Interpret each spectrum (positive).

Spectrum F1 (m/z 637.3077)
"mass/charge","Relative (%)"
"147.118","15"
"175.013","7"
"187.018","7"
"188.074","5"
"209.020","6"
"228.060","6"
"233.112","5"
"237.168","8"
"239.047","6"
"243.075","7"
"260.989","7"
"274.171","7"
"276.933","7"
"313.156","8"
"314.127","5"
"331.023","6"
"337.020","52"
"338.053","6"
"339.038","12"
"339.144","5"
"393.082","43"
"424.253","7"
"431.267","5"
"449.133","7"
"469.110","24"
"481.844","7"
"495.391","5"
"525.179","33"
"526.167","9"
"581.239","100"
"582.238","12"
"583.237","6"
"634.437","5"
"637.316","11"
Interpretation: Tentative composition C33H51O8P2+. Retention 370 s.
Candidates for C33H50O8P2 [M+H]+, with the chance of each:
  CC(C)(C)c1ccc(OP2(=O)OCC3(CO2)COP(=O)(Oc2ccc(C(C)(C)C)cc2C(C)(C)C)OC3)c(C(C)(C)C)c1 (0.47)
  none of these (0.53)

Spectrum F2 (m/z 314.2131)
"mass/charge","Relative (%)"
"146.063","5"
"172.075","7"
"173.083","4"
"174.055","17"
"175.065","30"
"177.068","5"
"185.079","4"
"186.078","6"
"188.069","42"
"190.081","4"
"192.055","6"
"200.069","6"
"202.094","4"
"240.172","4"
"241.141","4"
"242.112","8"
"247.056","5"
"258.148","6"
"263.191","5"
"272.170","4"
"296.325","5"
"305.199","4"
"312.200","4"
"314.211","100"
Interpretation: C20H28NO2+; most likely C20H27NO2 as [M+H]+. No structure assigned. Retention 370 s.

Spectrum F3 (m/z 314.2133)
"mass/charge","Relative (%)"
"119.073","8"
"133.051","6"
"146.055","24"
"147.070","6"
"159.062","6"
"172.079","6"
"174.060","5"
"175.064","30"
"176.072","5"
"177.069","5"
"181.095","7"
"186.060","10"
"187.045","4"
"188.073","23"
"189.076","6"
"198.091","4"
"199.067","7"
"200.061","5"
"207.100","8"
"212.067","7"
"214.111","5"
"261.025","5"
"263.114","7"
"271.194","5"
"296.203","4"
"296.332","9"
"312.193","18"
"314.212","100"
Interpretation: Tentative composition C20H28NO2+. This scan alone may not settle the call. Retention 372 s.

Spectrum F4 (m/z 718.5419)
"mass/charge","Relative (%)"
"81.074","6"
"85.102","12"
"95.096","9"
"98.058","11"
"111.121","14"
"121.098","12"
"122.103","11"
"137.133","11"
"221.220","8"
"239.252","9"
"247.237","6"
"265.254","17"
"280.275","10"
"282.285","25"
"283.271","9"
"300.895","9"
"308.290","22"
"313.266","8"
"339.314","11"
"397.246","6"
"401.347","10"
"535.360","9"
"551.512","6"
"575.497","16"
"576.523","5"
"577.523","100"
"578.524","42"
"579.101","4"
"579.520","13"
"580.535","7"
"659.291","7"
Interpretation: Likely the lipid PE 34:1 (C39H76NO8P, [M+H]+). Retention 372 s.

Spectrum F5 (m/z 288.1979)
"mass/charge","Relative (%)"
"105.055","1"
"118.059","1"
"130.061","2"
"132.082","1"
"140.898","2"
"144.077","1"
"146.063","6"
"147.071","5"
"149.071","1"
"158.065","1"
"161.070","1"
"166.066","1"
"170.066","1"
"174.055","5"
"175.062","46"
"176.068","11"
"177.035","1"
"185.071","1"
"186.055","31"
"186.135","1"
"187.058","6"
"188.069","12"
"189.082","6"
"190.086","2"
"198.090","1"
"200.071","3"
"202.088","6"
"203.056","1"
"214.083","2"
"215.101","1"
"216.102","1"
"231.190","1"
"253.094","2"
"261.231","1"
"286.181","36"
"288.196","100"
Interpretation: Reads as calcium adduct ion (CaC17H30N+). Retention 374 s.

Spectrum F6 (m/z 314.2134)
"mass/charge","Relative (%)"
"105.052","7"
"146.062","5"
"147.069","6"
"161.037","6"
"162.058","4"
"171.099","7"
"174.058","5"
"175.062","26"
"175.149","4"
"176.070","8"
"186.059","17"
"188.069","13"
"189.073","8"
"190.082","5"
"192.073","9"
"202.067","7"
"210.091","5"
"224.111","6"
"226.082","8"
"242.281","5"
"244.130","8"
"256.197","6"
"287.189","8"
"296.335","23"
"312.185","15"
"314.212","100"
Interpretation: Tentative composition C20H28NO2+. This scan alone may not settle the call. Retention 374 s.

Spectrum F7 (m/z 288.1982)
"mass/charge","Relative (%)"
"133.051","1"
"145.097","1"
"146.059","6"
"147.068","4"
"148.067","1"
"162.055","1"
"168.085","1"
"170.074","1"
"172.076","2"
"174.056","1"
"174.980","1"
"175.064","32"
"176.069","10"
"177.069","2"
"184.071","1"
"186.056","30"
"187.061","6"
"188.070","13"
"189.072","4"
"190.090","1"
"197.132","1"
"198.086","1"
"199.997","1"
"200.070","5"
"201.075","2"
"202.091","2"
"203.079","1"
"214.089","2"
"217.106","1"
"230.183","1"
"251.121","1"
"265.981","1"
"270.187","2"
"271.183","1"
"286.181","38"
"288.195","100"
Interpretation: Reads as calcium adduct ion (CaC17H30N+). Retention 376 s.

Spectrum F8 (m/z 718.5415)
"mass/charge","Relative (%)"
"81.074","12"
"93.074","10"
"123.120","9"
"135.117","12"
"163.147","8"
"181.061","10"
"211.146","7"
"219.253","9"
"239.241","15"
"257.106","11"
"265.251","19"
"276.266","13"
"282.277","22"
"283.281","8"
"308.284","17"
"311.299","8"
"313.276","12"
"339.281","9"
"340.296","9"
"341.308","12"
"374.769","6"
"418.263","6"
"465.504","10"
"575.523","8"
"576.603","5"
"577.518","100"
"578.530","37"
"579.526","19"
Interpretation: C39H77NO8P+; most likely C39H76NO8P as [M+H]+. No structure assigned. Class: Glycerophospholipids. Retention 377 s.

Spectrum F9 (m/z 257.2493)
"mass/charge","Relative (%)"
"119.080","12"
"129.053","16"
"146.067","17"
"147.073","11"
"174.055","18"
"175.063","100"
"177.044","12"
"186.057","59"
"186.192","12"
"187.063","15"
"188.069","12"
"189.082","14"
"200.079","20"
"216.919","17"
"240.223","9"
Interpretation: Tentative composition C16H33O2+. This scan alone may not settle the call. Much of the strong signal is not assigned to this ion. Retention 380 s.

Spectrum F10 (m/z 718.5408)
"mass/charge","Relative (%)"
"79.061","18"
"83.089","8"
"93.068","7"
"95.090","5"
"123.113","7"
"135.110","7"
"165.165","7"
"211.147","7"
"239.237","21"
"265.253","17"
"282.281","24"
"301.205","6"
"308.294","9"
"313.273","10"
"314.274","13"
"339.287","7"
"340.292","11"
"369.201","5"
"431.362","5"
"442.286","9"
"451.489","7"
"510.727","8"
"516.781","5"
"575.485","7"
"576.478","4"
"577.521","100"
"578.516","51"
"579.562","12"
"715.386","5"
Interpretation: C39H77NO8P+; most likely C39H76NO8P as [M+H]+. No structure assigned. Retention 383 s.

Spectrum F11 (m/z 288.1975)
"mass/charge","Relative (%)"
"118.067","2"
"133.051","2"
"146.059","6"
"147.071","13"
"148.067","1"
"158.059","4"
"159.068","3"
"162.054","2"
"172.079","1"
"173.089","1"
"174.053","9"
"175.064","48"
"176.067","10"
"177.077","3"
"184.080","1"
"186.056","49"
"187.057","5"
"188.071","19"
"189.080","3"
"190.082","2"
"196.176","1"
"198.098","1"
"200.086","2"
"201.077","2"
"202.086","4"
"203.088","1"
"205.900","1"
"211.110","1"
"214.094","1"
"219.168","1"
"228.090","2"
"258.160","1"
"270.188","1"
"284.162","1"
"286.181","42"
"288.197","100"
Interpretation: Reads as calcium adduct ion (CaC17H30N+). Retention 384 s.

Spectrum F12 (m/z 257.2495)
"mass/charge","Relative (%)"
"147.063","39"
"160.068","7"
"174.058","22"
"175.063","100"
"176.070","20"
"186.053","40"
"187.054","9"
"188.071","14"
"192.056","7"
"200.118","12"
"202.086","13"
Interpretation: Tentative composition C16H33O2+. This scan alone may not settle the call. Much of the strong signal is not assigned to this ion. Retention 385 s.

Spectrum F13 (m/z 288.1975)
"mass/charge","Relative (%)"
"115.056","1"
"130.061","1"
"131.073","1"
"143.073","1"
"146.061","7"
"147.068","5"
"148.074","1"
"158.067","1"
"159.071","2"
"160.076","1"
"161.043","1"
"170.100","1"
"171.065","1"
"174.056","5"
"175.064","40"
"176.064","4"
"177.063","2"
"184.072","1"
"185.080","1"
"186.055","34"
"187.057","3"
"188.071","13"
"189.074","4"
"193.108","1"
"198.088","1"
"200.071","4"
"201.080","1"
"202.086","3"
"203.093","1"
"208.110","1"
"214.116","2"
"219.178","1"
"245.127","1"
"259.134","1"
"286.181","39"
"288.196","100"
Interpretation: Reads as calcium adduct ion (CaC17H30N+). Retention 386 s.

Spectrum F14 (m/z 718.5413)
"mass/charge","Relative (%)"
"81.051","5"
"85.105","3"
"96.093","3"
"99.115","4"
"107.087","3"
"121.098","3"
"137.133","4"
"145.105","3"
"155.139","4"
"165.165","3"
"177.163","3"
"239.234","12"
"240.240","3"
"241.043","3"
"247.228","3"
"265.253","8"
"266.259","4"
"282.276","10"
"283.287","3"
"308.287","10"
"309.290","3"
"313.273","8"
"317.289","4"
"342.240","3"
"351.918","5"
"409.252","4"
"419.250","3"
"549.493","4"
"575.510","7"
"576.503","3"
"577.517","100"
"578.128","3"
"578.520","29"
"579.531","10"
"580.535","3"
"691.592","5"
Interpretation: Likely the lipid PE 34:1 (C39H76NO8P, [M+H]+). Retention 387 s.

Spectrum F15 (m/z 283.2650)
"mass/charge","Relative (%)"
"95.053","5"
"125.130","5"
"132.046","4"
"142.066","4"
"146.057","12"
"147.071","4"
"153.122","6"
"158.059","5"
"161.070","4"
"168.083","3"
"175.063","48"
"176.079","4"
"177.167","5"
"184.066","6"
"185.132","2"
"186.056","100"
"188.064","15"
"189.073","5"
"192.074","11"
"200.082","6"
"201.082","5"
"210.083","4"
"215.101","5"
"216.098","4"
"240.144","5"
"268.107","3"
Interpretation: Tentative composition C18H35O2+. This scan alone may not settle the call. Much of the strong signal is not assigned to this ion. Retention 389 s.

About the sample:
Organism or sample type: Pseudomonas aeruginosa
Acquired on: microTOF LC
Preparation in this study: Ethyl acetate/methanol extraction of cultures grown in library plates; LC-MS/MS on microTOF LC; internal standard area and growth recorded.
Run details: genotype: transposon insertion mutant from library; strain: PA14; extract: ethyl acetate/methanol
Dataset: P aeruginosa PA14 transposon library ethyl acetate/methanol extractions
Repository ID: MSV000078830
